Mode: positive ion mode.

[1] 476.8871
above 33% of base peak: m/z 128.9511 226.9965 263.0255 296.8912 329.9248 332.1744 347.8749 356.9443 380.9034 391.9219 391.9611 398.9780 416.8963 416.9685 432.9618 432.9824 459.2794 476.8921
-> No formula scored well. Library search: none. Retention 868 s.

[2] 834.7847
above 33% of base peak: m/z 537.5237 [C35H69O3+] 561.5261 [C37H69O3+] 834.7895 [C53H104NO5+ precursor]
8-33%: m/z 184.0735 [C9H12O4+•] 535.5067 [C35H67O3+] 563.5408 [C37H71O3+] 575.5032 589.5618 774.5848 817.7667 [C53H101O5+]
below 8%: m/z 263.2402 519.4524 533.5007 547.4680 549.4843 577.5066 577.5228 [C37H69O4+] 617.5908 [C41H77O3+]
-> C53H104NO5+; most likely C53H100O5 as [M+NH4]+. No structure assigned. This scan alone may not settle the call. (p = 0.76). Retention 646 s.

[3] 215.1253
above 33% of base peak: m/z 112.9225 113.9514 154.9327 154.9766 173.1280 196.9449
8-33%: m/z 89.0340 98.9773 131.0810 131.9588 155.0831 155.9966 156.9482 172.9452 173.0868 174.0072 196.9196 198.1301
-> No formula scored well. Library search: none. Retention 1109 s.

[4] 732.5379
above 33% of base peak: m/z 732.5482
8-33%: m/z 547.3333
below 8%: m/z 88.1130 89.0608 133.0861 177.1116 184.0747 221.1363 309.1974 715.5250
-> Low-mass fragments fit 89.0608 C4H9O2+, 88.1130 C5H14N+. No formula scored well. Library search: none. Retention 973 s.

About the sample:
Sample origin: Rattus norvegicus
This injection: method: RP LC-QTOF; material: plasma
Project: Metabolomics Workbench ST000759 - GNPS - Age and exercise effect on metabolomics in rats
